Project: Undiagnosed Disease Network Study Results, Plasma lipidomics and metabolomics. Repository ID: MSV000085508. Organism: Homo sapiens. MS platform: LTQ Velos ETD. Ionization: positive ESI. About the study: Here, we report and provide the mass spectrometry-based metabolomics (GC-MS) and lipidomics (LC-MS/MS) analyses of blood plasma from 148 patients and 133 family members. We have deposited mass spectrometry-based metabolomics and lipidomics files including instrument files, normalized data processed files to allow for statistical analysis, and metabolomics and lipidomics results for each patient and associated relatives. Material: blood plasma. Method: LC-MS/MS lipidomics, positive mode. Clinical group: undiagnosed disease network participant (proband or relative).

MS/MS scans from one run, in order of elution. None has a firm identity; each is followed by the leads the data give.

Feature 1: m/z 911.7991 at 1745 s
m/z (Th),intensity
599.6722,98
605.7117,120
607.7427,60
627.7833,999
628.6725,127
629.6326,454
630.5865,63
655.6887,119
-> Ion formula C57H108NaO6+; adduct and structure open. This scan alone may not settle the call.

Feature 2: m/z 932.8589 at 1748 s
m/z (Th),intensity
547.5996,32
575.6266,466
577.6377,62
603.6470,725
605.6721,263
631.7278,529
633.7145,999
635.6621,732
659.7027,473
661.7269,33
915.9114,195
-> Ion formula C59H114NO6+; adduct and structure open. This scan alone may not settle the call.

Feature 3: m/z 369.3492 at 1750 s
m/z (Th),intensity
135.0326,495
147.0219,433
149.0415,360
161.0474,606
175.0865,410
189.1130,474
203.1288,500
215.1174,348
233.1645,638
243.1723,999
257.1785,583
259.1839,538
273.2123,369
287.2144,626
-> Ion formula C27H45+; adduct and structure open. This scan alone may not settle the call. Much of the strong signal is not assigned to this ion.

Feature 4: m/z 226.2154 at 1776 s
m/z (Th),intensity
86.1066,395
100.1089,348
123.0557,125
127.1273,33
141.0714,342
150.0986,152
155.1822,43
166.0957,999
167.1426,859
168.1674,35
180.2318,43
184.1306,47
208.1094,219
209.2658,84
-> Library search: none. No formula scored well. Mass differences fit C3H9N to 167.1426. Low-mass fragments fit 167.1426 C11H19O+.

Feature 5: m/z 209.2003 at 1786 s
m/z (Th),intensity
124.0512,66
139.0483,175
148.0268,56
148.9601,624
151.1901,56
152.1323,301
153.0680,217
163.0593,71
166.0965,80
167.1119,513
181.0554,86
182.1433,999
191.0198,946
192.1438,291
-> Ion formula C13H25N2+; adduct and structure open. This scan alone may not settle the call. Much of the strong signal is not assigned to this ion.

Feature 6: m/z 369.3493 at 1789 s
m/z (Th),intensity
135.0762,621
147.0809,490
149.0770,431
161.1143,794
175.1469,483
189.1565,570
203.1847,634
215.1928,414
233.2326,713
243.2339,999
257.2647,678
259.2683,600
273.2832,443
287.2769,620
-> Ion formula C27H45+; adduct and structure open. This scan alone may not settle the call. Much of the strong signal is not assigned to this ion.

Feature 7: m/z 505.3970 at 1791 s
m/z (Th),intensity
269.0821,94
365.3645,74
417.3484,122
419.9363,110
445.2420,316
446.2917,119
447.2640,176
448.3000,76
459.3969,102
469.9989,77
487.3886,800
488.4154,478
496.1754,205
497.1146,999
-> Ion formula probably C30H53N2O4+.

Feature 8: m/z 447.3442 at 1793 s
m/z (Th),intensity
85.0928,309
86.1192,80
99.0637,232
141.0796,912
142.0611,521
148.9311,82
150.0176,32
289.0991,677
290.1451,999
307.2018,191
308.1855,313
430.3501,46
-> Ion formula probably C28H47O4+. This scan alone may not settle the call. Much of the strong signal is not assigned to this ion.

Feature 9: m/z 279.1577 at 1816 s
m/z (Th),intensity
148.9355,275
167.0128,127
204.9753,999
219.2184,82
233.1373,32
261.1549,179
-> Ion formula C16H23O4+; adduct and structure open. This scan alone may not settle the call. Much of the strong signal is not assigned to this ion.

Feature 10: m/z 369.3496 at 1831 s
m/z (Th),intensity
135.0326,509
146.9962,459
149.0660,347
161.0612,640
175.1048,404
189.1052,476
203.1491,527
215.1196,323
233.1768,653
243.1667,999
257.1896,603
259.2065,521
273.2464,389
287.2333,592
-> Ion formula probably C27H45+. This scan alone may not settle the call. Much of the strong signal is not assigned to this ion.

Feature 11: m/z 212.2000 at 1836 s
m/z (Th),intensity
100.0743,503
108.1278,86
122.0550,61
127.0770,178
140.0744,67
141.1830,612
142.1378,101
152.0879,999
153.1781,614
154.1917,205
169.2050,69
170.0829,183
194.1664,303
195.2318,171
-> Ion formula probably C13H26NO+. This scan alone may not settle the call. Much of the strong signal is not assigned to this ion.

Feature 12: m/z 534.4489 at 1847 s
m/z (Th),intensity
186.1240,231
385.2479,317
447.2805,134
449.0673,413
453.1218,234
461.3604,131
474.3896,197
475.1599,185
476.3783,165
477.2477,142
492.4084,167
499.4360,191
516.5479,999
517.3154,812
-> Ion formula probably C33H60NO4+. This scan alone may not settle the call. Much of the strong signal is not assigned to this ion.

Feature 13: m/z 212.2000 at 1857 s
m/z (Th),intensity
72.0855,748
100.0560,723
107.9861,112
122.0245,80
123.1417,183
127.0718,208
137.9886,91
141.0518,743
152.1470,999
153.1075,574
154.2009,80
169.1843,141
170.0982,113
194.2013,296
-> Ion formula probably C13H26NO+. This scan alone may not settle the call. Much of the strong signal is not assigned to this ion.

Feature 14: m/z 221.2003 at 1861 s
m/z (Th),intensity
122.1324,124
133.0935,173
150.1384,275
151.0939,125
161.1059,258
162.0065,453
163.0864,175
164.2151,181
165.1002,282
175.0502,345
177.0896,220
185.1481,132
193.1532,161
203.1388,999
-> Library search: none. No formula scored well.

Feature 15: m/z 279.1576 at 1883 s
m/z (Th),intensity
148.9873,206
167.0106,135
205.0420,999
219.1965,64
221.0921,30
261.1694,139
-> Ion formula C16H23O4+; adduct and structure open. This scan alone may not settle the call. Much of the strong signal is not assigned to this ion.
